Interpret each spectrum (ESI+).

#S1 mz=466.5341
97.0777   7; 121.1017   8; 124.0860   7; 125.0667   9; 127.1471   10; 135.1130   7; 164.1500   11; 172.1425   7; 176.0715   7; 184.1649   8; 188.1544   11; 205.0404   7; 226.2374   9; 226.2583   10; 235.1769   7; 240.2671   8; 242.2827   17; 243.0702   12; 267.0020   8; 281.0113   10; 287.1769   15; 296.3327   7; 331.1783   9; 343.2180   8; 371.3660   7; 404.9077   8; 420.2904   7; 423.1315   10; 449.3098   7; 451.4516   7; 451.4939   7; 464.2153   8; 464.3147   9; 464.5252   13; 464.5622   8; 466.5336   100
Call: Best ion formula, uncertain: C32H68N+. It comes off at 619 s.

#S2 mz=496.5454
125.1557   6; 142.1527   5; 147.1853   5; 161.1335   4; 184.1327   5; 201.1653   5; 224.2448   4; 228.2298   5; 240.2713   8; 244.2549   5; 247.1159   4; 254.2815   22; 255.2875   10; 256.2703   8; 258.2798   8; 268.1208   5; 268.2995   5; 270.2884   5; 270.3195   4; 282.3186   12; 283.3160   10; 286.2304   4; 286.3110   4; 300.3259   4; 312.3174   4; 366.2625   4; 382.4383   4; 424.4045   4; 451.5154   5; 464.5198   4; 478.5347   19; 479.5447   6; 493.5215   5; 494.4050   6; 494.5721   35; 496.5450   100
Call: Best ion formula, uncertain: C33H70NO+. It comes off at 631 s.

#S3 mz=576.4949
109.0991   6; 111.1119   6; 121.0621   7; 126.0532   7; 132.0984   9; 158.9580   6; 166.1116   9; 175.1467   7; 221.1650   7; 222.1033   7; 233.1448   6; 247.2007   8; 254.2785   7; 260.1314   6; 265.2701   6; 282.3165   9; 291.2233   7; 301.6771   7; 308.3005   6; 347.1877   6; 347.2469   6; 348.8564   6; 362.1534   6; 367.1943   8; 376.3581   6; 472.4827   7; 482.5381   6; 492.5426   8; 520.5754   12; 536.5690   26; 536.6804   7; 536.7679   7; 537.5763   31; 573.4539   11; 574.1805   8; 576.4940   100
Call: Best ion formula, uncertain: C34H67NNaO4+. This ion alone may not settle the call. It comes off at 633 s.

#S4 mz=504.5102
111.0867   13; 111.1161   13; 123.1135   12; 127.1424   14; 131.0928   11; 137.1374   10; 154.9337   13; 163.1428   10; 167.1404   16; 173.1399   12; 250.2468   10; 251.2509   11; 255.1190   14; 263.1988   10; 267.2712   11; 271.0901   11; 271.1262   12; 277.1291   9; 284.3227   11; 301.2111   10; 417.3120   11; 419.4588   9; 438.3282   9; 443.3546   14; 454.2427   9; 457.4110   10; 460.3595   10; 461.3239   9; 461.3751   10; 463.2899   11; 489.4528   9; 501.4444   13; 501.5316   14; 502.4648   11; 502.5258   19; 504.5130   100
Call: Best ion formula, uncertain: C32H67NNaO+. This ion alone may not settle the call. Much of the strong signal is not assigned to this ion. It comes off at 640 s.

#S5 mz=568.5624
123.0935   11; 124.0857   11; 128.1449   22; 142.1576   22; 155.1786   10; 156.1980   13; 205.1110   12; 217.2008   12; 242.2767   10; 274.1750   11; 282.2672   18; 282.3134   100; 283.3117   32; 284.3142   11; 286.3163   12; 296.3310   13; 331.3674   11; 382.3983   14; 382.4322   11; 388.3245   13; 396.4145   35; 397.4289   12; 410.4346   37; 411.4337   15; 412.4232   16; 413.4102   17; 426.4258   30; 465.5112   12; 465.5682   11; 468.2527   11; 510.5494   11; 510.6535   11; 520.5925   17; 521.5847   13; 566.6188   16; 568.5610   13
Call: Best ion formula, uncertain: C36H74NO3+. A better scan would help confirm this. Much of the strong signal is not assigned to this ion. It comes off at 644 s.

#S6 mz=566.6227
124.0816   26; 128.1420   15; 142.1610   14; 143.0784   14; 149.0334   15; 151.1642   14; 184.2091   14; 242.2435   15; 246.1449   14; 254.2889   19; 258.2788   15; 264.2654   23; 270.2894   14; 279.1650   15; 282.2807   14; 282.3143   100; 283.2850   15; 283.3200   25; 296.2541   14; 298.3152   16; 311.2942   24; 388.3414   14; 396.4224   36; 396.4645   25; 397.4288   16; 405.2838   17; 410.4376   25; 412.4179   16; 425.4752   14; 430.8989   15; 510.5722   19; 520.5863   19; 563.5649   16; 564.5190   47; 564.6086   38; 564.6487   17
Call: Best ion formula, uncertain: C38H80NO+. Much of the strong signal is not assigned to this ion. It comes off at 657 s.

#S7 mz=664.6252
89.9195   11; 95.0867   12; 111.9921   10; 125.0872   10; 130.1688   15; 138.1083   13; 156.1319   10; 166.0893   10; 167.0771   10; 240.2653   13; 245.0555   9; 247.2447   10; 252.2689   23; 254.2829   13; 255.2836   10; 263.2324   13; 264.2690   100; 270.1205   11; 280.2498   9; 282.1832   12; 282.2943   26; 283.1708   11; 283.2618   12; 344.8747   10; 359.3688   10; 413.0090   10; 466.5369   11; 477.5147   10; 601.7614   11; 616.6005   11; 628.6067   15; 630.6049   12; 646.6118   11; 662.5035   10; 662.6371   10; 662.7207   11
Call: Best ion formula, uncertain: C42H82NO4+. It comes off at 673 s.

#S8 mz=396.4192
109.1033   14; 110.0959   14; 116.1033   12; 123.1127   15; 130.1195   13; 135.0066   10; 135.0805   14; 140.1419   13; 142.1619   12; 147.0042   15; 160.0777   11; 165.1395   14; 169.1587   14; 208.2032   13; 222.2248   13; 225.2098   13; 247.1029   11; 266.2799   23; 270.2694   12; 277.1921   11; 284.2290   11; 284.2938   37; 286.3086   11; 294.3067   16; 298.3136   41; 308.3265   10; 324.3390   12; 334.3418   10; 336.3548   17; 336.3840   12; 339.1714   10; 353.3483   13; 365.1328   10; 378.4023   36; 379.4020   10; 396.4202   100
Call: Best ion formula, uncertain: C26H54NO+. Much of the strong signal is not assigned to this ion. It comes off at 678 s.

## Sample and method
Organism listed for the study: Pseudomonas aeruginosa group
Mass spectrometer: maXis
Setting: pH 6.5
Health: cystic fibrosis
Material: sputum culture in artificial CF medium
Study: WinCF pH Experiments
Tags: cystic fibrosis
Repository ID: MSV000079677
